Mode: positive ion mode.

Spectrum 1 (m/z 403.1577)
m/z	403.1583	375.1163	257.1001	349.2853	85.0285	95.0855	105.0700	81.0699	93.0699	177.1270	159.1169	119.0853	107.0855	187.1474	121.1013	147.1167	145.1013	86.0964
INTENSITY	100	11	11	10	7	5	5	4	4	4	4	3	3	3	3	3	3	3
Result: Mass differences fit C6H10O4 to 257.1001. Fragments with one fitting formula: 159.1169 C12H15+, 147.1167 C11H15+, 145.1013 C11H13+, 121.1013 C9H13+, 119.0853 C9H11+, 107.0855 C8H11+, 105.0700 C8H9+, 95.0855 C7H11+, 93.0699 C7H9+, 86.0964 C5H12N+, 85.0285 C4H5O2+, 81.0699 C6H9+. Possible markers: 86.0964 (leucine or isoleucine immonium). Formula: undetermined. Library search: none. Retention time: 286 s.

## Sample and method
Sample origin: Homo sapiens
Acquired on: Q Exactive
Study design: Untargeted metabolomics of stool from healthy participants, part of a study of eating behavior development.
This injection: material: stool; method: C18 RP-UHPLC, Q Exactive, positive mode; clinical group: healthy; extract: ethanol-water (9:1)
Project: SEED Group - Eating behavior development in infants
